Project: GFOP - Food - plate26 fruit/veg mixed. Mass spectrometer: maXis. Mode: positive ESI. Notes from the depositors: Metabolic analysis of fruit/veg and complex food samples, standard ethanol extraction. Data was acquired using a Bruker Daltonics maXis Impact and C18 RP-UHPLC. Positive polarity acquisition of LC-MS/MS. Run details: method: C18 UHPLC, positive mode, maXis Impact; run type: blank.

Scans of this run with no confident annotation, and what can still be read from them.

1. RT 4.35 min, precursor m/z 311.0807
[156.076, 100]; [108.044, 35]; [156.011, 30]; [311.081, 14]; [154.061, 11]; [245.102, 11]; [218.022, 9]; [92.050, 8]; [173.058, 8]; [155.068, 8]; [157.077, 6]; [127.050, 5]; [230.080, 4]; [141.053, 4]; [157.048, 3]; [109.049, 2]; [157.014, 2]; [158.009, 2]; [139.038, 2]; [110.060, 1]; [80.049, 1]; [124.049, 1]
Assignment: Peaks explained: 156.076 C6H10N3O2+, 156.011 C6H6NO2S+, 154.061 C6H8N3O2+, 108.044 C6H6NO+. Likely Sulfadimethoxine, COc1cc(NS(=O)(=O)c2ccc(N)cc2)nc(OC)n1 (C12H14N4O4S, [M+H]+). Likely class: Benzene and substituted derivatives. (p = 0.78).
Chance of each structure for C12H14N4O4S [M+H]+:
- 0.78 Sulfadimethoxine, COc1cc(NS(=O)(=O)c2ccc(N)cc2)nc(OC)n1
- 0.09 sulphamoprine, COc1cc(OC)nc(NS(=O)(=O)c2ccc(N)cc2)n1
- 0.05 Sulfadoxine, COc1ncnc(NS(=O)(=O)c2ccc(N)cc2)c1OC
- 0.08 not listed

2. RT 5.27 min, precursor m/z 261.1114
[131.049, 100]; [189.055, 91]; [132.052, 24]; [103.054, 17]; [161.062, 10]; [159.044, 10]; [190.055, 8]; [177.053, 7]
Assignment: Fragments: 189.055 C11H9O3+, 159.044 C10H7O2+, 131.049 C9H7O+, 103.054 C8H7+. Tentatively Isomeranzin, COc1ccc2ccc(=O)oc2c1CC(=O)C(C)C or a related isomer (C15H16O4, [M+H]+). (p = 0.56).
Chance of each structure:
- 0.13 Meranzin, COc1ccc2ccc(=O)oc2c1CC(O)C(C)(C)O as [M+H-H2O]+
- 0.09 Isomeranzin, COc1ccc2ccc(=O)oc2c1CC(=O)C(C)C as [M+H]+
- 0.08 Meranzin, COc1ccc2ccc(=O)oc2c1CC1OC1(C)C as [M+H]+
- 0.70 not listed

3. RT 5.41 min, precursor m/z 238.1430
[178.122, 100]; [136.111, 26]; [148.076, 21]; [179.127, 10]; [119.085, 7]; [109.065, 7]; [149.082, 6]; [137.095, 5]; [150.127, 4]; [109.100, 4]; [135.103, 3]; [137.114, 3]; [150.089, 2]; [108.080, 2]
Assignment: Mass differences fit C2H4O2 to 178.122. Assigned ions: 178.122 C11H16NO+, 148.076 C9H10NO+, 136.111 C9H14N+, 119.085 C9H11+. Likely formula C13H19NO3 ([M+H]+, ion C13H20NO3+). (p = 0.86)

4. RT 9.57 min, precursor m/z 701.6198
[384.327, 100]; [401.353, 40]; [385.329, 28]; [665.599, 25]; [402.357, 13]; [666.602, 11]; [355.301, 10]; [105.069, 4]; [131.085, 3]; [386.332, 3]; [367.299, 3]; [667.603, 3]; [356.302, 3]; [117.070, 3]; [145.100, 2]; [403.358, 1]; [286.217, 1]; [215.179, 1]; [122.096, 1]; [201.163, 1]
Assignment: Mass differences fit 2 H2O to 665.599. Fragment formulas: 665.599 C44H77N2O2+, 401.353 C26H45N2O+, 384.327 C26H42NO+, 355.301 C25H39O+. Ion formula probably C44H81N2O4+. (p = 0.67).
Chance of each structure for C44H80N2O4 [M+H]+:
- 0.28 CCCCCCC(O)CCCCCCCCCCC(=O)NCc1cccc(CNC(=O)CCCCCCCCCCC(O)CCCCCC)c1
- 0.17 CCCCCCC(O)CCCCCCCCCCC(=O)NCc1ccc(CNC(=O)CCCCCCCCCCC(O)CCCCCC)cc1
- 0.03 CCCCCCCC(O)CCCCCCCCCC(=O)NCc1cccc(CNC(=O)CCCCCCCCCC(O)CCCCCCC)c1
- 0.52 not listed

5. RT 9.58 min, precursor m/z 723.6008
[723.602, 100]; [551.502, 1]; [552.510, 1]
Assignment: Likely formula C44H80N2O4 ([M+Na]+, ion C44H80N2NaO4+). Another ion of the same compound would help confirm this. (p = 0.72)

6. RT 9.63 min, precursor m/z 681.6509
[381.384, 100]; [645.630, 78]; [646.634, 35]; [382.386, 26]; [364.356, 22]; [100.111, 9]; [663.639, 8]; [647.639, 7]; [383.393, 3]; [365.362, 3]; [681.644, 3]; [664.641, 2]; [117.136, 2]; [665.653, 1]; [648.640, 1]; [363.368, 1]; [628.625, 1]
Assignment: Mass differences fit 2 H2O to 645.630. Fragment formulas: 663.639 C42H83N2O3+, 645.630 C42H81N2O2+, 381.384 C24H49N2O+, 364.356 C24H46NO+, 100.111 C6H14N+. Tentatively CCCCCCC(O)CCCCCCCCCCC(=O)NCCCCCCNC(=O)CCCCCCCCCCC(O)CCCCCC or a related isomer (C42H84N2O4, [M+H]+). (p = 0.51).
Chance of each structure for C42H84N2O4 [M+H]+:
- 0.51 CCCCCCC(O)CCCCCCCCCCC(=O)NCCCCCCNC(=O)CCCCCCCCCCC(O)CCCCCC
- 0.04 CCCCCCCCC(O)CCCCCCCCC(=O)NCCCCCCNC(=O)CCCCCCCCC(O)CCCCCCCC
- 0.45 not listed

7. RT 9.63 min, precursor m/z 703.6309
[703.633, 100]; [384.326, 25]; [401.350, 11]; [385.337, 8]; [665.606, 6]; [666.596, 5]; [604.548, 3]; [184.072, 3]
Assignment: Tentatively CCCCCCCCC=CCCCCCCCC(=O)OCC(CN1CCN(C)CC1)OC(=O)CCCCCCCC=CCCCCCCCC or a related isomer (C44H82N2O4, [M+H]+). A better scan would help confirm this. (p = 0.63).
Chance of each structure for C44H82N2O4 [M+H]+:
- 0.63 CCCCCCCCC=CCCCCCCCC(=O)OCC(CN1CCN(C)CC1)OC(=O)CCCCCCCC=CCCCCCCCC
- 0.37 not listed

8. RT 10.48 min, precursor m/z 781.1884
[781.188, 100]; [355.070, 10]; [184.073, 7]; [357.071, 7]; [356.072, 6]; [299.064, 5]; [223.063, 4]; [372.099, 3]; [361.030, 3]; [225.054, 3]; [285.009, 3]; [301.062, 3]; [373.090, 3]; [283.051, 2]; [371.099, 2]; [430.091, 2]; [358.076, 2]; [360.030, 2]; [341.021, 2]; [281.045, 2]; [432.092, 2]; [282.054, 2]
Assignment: Reads as siloxane background ion. A better scan would help confirm this. (p = 0.93)

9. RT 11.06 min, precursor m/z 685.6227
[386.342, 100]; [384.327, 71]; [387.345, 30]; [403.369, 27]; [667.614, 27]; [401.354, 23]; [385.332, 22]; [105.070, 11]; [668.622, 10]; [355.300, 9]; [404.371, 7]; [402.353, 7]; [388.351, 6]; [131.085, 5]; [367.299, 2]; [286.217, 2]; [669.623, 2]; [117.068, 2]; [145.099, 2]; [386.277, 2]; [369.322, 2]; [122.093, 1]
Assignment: Mass differences fit H2O to 667.614. Fragments: 667.614 C44H79N2O2+, 403.369 C26H47N2O+, 401.354 C26H45N2O+, 386.342 C26H44NO+, 384.327 C26H42NO+, 105.070 C8H9+. Ion formula probably C44H81N2O3+. (p = 0.59).
Chance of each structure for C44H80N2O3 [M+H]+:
- 0.26 CCCCCCCCCCCCCCCCCC(=O)NCc1cccc(CNC(=O)CCCCCCCCCCC(O)CCCCCC)c1
- 0.74 not listed

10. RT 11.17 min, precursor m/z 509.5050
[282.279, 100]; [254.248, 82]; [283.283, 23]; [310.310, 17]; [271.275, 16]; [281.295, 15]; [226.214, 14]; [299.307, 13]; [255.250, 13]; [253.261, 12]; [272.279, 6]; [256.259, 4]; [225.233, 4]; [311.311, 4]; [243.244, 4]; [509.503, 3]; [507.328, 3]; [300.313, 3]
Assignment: Main product ions: 310.310 C20H40NO+, 282.279 C18H36NO+, 271.275 C16H35N2O+, 254.248 C16H32NO+. Tentatively N-[2-(tetradecanoylamino)ethyl]hexadecanamide, CCCCCCCCCCCCCCCC(=O)NCCNC(=O)CCCCCCCCCCCCC or a related isomer (C32H64N2O2, [M+H]+). (p = 0.50).
Chance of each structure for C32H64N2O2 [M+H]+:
- 0.50 N-[2-(tetradecanoylamino)ethyl]hexadecanamide, CCCCCCCCCCCCCCCC(=O)NCCNC(=O)CCCCCCCCCCCCC
- 0.50 not listed

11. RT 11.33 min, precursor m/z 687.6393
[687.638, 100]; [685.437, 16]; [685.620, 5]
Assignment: Ion formula C42H84N2NaO3+; adduct and structure open. Another ion of the same compound would help confirm this.

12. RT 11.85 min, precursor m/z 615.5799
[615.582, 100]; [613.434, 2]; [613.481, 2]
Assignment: Ion formula C38H76N2NaO2+; adduct and structure open. Another ion of the same compound would help confirm this.

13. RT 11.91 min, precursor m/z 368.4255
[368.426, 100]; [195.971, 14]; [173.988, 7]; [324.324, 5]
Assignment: Ion formula probably C25H54N+.

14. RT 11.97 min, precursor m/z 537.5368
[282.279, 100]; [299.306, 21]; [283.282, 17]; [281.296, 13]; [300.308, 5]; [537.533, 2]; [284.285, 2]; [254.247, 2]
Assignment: Assigned ions: 299.306 C18H39N2O+, 282.279 C18H36NO+, 281.296 C18H37N2+. Tentatively N-[2-(hexadecanoylamino)ethyl]hexadecanamide, CCCCCCCCCCCCCCCC(=O)NCCNC(=O)CCCCCCCCCCCCCCC or a related isomer (C34H68N2O2, [M+H]+). (p = 0.68).
Chance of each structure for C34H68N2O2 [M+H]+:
- 0.68 N-[2-(hexadecanoylamino)ethyl]hexadecanamide, CCCCCCCCCCCCCCCC(=O)NCCNC(=O)CCCCCCCCCCCCCCC
- 0.32 not listed

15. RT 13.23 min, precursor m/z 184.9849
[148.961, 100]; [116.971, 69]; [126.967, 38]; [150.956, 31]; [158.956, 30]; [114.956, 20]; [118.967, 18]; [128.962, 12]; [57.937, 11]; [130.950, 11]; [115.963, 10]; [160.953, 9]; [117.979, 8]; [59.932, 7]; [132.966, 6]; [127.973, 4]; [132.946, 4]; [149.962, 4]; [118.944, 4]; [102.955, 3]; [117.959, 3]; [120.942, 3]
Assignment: Reads as inorganic or metal-containing ion. (p = 0.80)

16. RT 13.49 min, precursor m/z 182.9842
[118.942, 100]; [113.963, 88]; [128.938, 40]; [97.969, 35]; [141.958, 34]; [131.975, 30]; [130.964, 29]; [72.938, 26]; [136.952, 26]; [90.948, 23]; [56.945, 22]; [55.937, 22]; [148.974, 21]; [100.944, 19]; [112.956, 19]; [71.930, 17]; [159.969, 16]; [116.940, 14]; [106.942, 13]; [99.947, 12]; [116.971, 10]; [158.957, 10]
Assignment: Reads as inorganic or metal-containing ion. (p = 0.80)
